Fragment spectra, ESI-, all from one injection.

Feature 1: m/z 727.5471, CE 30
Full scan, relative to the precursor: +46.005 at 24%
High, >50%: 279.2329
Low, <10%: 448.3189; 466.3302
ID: Tentatively the lipid PE O-36:3 (C41H78NO7P, [M-H]-). The selected precursor is its M+1 isotope peak. Estimated probability 0.65. RT 949 s.

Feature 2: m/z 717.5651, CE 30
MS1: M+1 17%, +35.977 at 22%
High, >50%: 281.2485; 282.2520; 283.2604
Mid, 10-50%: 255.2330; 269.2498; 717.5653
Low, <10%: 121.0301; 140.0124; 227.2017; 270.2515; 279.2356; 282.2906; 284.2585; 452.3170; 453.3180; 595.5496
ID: Composition C40H79NO7P-; not identified further. The selected precursor is its M+1 isotope peak. RT 950 s.

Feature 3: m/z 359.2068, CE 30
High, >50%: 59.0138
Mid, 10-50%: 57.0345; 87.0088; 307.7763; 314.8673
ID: Tentative composition C18H31O7-. Estimated probability 0.77. The spectrum may be mixed. RT 950 s.
Peak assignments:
- 87.0088 = C3H3O3-
- 59.0138 = C2H3O2-
- 57.0345 = C3H5O-

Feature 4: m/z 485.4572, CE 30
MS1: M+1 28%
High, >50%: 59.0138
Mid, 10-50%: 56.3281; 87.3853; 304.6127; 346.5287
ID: Tentative composition C30H61O4-. A better scan would help confirm this. Estimated probability 0.89. RT 950 s.
Peak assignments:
- 59.0138 = C2H3O2-

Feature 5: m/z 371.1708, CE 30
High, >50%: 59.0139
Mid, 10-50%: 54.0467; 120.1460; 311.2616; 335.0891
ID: Tentative composition C18H27O8-. Estimated probability 0.85. The spectrum may be mixed. RT 951 s.
Peak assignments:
- 59.0139 = C2H3O2-

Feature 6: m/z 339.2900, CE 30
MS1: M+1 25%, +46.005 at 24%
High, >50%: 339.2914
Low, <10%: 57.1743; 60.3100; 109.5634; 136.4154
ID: Tentative composition C21H39O3-. A better scan would help confirm this. RT 951 s.

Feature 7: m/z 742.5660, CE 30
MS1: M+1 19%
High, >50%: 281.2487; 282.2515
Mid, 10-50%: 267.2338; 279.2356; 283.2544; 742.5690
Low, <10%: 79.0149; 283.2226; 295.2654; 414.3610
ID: Tentative composition C42H79NO7P-. The selected precursor is its M+2 isotope peak. RT 951 s.

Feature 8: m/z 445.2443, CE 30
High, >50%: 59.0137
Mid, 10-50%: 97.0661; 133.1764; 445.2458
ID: Tentative composition C22H37O9-. A better scan would help confirm this. Estimated probability 0.89. The spectrum may be mixed. RT 951 s.
Peak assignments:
- 445.2458 = C22H37O9- precursor
- 97.0661 = C6H9O-
- 59.0137 = C2H3O2-

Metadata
MS platform: Thermo Orbitrap ID-X Tribrid
Method: negative mode lipidomics, C18
Run type: pooled QC
Sample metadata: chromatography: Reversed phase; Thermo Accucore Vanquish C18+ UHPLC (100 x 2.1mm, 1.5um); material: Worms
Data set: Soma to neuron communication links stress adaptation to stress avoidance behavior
